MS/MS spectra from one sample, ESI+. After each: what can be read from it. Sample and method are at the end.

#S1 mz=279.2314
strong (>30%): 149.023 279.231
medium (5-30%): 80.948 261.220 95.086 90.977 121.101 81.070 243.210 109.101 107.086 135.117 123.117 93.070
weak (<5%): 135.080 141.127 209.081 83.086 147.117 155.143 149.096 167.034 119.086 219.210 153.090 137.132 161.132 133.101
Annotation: Composition C18H31O2+; not identified further. tR 1228 s. CE 25.

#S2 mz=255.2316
strong (>30%): 80.948 219.211 [C16H27+ (loss of 2 H2O)] 95.086 [C7H11+ (loss of C9H20O2)] 237.185 135.117 [C10H15+ (loss of C6H16O2)] 149.132 83.086 [C6H11+ (loss of C10H20O2)] 81.070 [C6H9+ (loss of C10H22O2)] 255.228 109.101 [C8H13+ (loss of C8H18O2)] 121.101 [C9H13+ (loss of C7H18O2)]
medium (5-30%): 97.101 [C7H13+ (loss of C9H18O2)] 237.220 195.101 139.112 [C9H15O+ (loss of C7H16O)] 125.096 [C8H13O+ (loss of C8H18O)] 163.148 97.065 [C6H9O+ (loss of C10H22O)] 123.117 [C9H15+ (loss of C7H16O2)] 111.081 [C7H11O+ (loss of C9H20O)] 107.086 [C8H11+ (loss of C8H20O2)] 195.138 141.127 [C9H17O+ (loss of C7H14O)] 196.980 138.906 153.128 [C10H17O+ (loss of C6H14O)] 85.102 [C6H13+ (loss of C10H18O2)] 129.988
Annotation: Composition C16H31O2+; not identified further. tR 1219 s. CE 25.

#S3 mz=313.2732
strong (>30%): 313.273 [precursor]
medium (5-30%): 271.226 95.086 [C7H11+] 85.102 [C6H13+] 109.101 [C8H13+] 81.070 [C6H9+] 83.086 [C6H11+] 257.247 [C16H33O2+ (loss of C3H4O)] 97.101 [C7H13+]
weak (<5%): 123.117 [C9H15+ (loss of C10H22O3)] 217.194 [C16H25+ (loss of C3H12O3)] 111.117 [C8H15+] 239.236 [C16H31O+ (loss of C3H6O2)] 253.215 235.206 [C16H27O+ (loss of C3H10O2)] 137.133 [C10H17+ (loss of C9H20O3)] 80.948 225.221 [C15H29O+ (loss of C4H8O2)] 207.210 [C15H27+ (loss of C4H10O3)] 151.148 [C11H19+ (loss of C8H18O3)] 135.117 [C10H15+ (loss of C9H22O3)] 121.101 [C9H13+ (loss of C10H24O3)] 255.057 103.075 [C5H11O2+] 90.977 125.132 [C9H17+ (loss of C10H20O3)] 277.215 89.060
Annotation: Composition C19H37O3+; not identified further. tR 1227 s. CE 25.

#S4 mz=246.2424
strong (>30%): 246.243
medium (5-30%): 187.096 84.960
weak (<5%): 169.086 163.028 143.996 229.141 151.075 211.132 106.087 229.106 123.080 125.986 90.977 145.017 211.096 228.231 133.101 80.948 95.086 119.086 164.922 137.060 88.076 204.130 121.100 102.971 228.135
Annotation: Ion formula probably C14H32NO2+. This spectrum alone may not be enough to confirm it. tR 1231 s. CE 25.

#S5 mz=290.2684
strong (>30%): 290.269 [precursor]
medium (5-30%): 242.247 [C15H32NO+ (loss of CH4O2)]
weak (<5%): 122.081 [C4H12NO3+ (loss of C12H24)] 90.977 80.948 107.967 96.922 272.202 164.921 174.013 272.170 228.231 272.257 227.197 95.086 [C7H11+ (loss of C9H25NO3)] 232.980 88.076 [C4H10NO+] 222.934 93.106 92.098
Annotation: Ion formula probably C16H36NO3+. tR 1223 s. CE 25.
Chance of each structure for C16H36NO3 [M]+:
dodecyl-hydroxy-bis(2-hydroxyethyl)azanium, CCCCCCCCCCCC[N+](O)(CCO)CCO, p=30%
not listed, p=70%

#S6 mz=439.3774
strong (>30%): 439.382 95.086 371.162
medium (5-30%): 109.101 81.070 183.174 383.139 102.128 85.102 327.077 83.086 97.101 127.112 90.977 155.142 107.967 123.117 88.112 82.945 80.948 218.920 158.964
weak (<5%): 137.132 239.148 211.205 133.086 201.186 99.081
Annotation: By mass alone: 133.086 C6H13O3+, 127.112 C8H15O+, 123.117 C9H15+, 109.101 C8H13+, 102.128 C6H16N+, 99.081 C6H11O+, 97.101 C7H13+, 95.086 C7H11+, 88.112 C5H14N+, 85.102 C6H13+, 83.086 C6H11+, 81.070 C6H9+. tR 1224 s. CE 25.

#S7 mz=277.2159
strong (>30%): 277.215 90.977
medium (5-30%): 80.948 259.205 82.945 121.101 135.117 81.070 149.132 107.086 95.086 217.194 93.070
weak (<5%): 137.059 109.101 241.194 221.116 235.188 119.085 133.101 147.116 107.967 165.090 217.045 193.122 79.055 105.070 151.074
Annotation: Composition C18H29O2+; not identified further. tR 1232 s. CE 25.

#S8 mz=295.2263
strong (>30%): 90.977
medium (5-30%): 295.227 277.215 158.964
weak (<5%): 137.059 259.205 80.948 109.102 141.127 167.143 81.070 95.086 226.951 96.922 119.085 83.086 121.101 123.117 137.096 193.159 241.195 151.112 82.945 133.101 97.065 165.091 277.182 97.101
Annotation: Likely formula C18H30O3 ([M+H]+, ion C18H31O3+). Much of the strong signal is not assigned to this ion. tR 1220 s. CE 25.

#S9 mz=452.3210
strong (>30%): 163.133 [C8H19O3+] 145.122 [C8H17O2+] 317.195 89.060 [C4H9O2+] 155.069 [C8H11O3+] 217.106 [C10H17O5+] 239.149 [C10H23O6+] 80.948 133.086 [C6H13O3+] 255.159
medium (5-30%): 90.977 273.170 385.177 102.128 173.081 [C8H13O4+] 107.967 107.070 [C4H11O3+] 195.124 [C8H19O5+] 263.052 177.111 [C8H17O4+] 353.864 77.076 83.086 [C6H11+] 157.086 [C8H13O3+] 265.335
Annotation: [M+NH4]+ of C22H42O8; probably Bis[2-(2-butoxyethoxy)ethyl] hexandioate, CCCCOCCOCCOC(=O)CCCCC(=O)OCCOCCOCCCC or a near isomer. tR 1223 s. CE 25.
Chance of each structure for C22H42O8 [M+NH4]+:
Bis[2-(2-butoxyethoxy)ethyl] hexandioate, CCCCOCCOCCOC(=O)CCCCC(=O)OCCOCCOCCCC, p=33%
bis[2-(2-butoxyethoxy)ethyl] 2-propylpropanedioate, CCCCOCCOCCOC(=O)C(CCC)C(=O)OCCOCCOCCCC, p=4%
bis[2-[2-(2-methylpropoxy)ethoxy]ethyl] hexanedioate, CC(C)COCCOCCOC(=O)CCCCC(=O)OCCOCCOCC(C)C, p=4%
bis[2-(2-butoxyethoxy)ethyl] 3-methylpentanedioate, CCCCOCCOCCOC(=O)CC(C)CC(=O)OCCOCCOCCCC, p=3%
not listed, p=56%

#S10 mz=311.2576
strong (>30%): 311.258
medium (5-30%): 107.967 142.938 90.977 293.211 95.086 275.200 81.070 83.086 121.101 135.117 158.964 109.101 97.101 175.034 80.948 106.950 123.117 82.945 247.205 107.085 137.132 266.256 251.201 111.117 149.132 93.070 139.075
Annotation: Ion formula probably C19H35O3+. Possibly formed in the source. The spectrum may be mixed. tR 1233 s. CE 25.

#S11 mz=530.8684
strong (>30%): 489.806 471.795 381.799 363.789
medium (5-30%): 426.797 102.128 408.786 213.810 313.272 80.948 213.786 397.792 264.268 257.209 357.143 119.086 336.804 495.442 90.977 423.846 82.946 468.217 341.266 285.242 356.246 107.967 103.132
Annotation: Likely inorganic or metal-containing ion. tR 1226 s. CE 25.

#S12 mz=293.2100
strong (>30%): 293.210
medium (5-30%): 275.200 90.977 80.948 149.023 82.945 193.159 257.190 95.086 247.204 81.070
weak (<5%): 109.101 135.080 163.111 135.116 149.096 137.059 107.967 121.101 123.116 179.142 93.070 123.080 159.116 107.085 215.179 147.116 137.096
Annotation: Mass differences fit H2O to 275.200, 2 H2O to 257.190, CH2O2 to 247.204. By mass alone: 149.096 C10H13O+, 137.096 C9H13O+, 123.116 C9H15+, 109.101 C8H13+, 107.085 C8H11+, 95.086 C7H11+, 93.070 C7H9+, 81.070 C6H9+. tR 1220 s. CE 25.

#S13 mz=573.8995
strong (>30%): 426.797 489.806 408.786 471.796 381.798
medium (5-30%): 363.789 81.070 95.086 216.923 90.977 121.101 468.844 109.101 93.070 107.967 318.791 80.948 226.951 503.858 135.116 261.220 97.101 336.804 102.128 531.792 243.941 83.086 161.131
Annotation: Likely inorganic or metal-containing ion. tR 1232 s. CE 25.

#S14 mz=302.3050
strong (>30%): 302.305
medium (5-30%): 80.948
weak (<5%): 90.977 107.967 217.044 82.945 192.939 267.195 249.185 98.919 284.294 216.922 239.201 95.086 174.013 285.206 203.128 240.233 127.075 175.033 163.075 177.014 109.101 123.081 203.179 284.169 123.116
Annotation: Ion formula probably C18H40NO2+. This spectrum alone may not be enough to confirm it. tR 1229 s. CE 25.

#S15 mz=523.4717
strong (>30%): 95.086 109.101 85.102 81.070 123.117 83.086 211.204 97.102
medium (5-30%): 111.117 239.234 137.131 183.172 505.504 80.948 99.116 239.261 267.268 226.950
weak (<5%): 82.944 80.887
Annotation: Tentative formulas, best first: C33H63O4+ (64% of fragment height). If right, neutral C33H62O4, [M+H]+. If C33H63O4+: peaks explained: 267.268 C18H35O+, 123.117 C9H15+, 111.117 C8H15+, 109.101 C8H13+, 99.116 C7H15+, 97.102 C7H13+, 95.086 C7H11+, 85.102 C6H13+, 83.086 C6H11+, 81.070 C6H9+. tR 1225 s. CE 25.

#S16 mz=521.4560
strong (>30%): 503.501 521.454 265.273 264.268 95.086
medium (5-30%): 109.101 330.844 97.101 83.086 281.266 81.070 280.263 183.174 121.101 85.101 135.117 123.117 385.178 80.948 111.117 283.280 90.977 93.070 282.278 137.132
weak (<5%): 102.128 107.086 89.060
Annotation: By mass alone: 137.132 C10H17+, 135.117 C10H15+, 123.117 C9H15+, 111.117 C8H15+, 109.101 C8H13+, 97.101 C7H13+, 95.086 C7H11+, 93.070 C7H9+, 85.101 C6H13+, 83.086 C6H11+, 81.070 C6H9+. The spectrum may be mixed. tR 1226 s. CE 25.

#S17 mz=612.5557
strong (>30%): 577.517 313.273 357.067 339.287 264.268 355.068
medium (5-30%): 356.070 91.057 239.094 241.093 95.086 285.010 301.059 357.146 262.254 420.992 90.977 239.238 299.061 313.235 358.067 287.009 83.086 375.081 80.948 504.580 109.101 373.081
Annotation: Composition C37H74NO5+; not identified further. tR 1219 s. CE 25.

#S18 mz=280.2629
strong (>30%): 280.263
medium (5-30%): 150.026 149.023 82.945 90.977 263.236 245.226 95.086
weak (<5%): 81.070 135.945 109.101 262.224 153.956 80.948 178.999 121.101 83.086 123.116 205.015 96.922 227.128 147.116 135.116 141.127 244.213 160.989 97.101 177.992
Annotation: Ion formula probably C18H34NO+. This ion alone may not settle the call. The spectrum may be mixed. tR 1222 s. CE 25.

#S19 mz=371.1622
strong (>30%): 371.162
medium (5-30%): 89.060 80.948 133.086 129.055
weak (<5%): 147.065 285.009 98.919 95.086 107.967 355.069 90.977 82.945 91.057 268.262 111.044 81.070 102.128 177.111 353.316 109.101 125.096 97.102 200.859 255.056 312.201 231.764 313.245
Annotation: By mass alone: 133.086 C6H13O3+, 129.055 C6H9O3+, 125.096 C8H13O+, 111.044 C6H7O2+, 109.101 C8H13+, 102.128 C6H16N+, 97.102 C7H13+, 95.086 C7H11+, 89.060 C4H9O2+, 81.070 C6H9+. Commonly read as 133.086 (polyethylene glycol unit), 89.060 (polyethylene glycol unit), though other structures fit. The spectrum may be mixed. tR 1222 s. CE 25.

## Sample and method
Organism or sample type: Homo sapiens
MS platform: ABI Sciex 6600 TripleTOF
Genotype: circLARP2 knockout
Material: Cultured cells
Strain: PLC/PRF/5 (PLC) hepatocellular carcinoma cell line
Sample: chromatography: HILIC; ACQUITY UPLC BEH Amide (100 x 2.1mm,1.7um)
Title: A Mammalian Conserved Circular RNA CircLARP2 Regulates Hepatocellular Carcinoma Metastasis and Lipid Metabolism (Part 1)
